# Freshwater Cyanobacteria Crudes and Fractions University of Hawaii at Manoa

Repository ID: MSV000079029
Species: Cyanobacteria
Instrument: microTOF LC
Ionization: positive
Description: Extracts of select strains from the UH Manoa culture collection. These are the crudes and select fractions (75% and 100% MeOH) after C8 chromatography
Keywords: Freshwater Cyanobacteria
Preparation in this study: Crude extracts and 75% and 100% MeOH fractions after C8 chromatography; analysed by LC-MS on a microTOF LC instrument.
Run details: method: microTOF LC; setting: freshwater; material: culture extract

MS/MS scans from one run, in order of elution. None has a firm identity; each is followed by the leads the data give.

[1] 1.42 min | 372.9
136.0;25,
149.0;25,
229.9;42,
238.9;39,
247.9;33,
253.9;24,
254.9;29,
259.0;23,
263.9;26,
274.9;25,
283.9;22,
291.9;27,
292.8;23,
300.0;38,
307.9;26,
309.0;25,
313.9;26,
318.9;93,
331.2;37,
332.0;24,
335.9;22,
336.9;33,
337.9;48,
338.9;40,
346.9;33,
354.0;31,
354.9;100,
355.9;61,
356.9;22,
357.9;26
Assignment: Likely inorganic or metal-containing ion. Confidence 0.65.

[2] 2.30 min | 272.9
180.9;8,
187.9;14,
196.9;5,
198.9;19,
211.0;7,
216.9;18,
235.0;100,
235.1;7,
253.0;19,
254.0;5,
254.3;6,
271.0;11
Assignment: Likely inorganic or metal-containing ion. Confidence 0.80.

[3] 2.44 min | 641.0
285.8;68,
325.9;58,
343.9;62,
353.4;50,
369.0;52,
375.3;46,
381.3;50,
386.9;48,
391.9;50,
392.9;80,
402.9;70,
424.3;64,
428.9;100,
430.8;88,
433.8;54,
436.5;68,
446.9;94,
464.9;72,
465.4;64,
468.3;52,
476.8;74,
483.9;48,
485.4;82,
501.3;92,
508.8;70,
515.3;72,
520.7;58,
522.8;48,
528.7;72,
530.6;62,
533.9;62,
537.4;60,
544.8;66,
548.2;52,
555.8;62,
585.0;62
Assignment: Likely inorganic or metal-containing ion. Confidence 0.65.

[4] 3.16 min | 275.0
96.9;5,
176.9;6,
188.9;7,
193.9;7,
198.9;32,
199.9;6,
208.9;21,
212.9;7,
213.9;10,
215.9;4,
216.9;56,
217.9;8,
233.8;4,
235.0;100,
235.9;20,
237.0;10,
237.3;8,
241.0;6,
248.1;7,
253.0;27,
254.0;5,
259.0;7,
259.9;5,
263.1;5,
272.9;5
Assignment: Likely inorganic or metal-containing ion. Confidence 0.65.

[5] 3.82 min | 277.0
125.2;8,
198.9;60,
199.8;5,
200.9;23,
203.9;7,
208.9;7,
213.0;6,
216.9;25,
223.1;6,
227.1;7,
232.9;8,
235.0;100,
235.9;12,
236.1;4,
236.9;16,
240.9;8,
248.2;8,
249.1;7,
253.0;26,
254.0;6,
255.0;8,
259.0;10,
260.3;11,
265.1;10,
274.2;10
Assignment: Likely inorganic or metal-containing ion. Confidence 0.80.

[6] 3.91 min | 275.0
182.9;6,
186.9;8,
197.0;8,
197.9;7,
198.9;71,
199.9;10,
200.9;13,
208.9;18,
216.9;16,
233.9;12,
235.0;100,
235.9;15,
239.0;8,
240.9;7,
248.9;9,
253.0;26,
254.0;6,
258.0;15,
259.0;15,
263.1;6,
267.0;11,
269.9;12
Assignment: Likely inorganic or metal-containing ion. Confidence 0.65.

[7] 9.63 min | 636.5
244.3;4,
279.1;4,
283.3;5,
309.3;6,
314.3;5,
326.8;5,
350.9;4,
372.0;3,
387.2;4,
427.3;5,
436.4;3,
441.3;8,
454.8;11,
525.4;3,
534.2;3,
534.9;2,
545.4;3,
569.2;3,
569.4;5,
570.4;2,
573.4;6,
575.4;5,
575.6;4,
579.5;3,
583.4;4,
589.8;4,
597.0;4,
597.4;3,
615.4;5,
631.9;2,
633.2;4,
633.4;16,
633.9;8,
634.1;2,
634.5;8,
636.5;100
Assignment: Best ion formula, uncertain: C36H71NNaO6+. This ion alone may not settle the call.

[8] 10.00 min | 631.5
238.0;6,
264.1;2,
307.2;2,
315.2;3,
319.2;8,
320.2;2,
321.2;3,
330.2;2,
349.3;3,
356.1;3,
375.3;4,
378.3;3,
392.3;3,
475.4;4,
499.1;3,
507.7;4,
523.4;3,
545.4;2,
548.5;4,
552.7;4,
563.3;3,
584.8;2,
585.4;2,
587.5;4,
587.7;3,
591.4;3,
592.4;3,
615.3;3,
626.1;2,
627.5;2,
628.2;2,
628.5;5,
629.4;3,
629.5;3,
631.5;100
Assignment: Best ion formula, uncertain: C37H68NaO6+. This scan alone may not settle the call.

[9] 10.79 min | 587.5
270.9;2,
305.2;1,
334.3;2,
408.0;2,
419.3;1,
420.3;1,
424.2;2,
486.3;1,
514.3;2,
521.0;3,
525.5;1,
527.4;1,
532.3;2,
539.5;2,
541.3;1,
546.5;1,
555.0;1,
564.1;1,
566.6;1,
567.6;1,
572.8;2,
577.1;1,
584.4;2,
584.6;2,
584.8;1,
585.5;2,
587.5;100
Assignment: Best ion formula, uncertain: C36H72N2NaO2+. This ion alone may not settle the call.

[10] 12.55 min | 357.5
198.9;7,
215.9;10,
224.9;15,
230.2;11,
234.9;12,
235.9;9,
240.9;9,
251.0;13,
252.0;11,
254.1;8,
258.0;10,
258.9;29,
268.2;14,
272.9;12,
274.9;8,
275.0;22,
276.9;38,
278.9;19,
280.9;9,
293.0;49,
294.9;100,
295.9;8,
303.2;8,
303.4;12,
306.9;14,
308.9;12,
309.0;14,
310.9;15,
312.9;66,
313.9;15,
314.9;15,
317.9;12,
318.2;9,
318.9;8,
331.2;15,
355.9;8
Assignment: Likely inorganic or metal-containing ion. Confidence 0.65.

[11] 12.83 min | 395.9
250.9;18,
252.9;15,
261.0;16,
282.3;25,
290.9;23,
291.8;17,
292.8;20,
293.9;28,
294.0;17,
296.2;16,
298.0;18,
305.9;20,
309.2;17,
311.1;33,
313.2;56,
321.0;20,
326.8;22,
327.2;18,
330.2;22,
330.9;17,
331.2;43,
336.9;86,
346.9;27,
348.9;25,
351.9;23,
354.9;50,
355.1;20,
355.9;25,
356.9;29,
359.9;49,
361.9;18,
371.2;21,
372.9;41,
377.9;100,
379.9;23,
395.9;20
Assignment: Likely inorganic or metal-containing ion. Confidence 0.65.

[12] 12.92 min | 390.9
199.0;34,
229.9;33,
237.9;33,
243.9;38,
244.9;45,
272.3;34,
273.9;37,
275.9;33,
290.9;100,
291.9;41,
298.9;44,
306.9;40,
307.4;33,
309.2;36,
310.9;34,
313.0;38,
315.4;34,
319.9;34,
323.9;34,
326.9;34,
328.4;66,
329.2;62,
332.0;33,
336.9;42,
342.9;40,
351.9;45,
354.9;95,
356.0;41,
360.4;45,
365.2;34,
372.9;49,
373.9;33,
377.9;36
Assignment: Likely inorganic or metal-containing ion. Confidence 0.65.

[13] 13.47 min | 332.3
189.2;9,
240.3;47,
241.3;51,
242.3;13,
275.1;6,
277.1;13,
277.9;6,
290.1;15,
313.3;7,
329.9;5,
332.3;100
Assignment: Best ion formula, uncertain: C23H42N+.
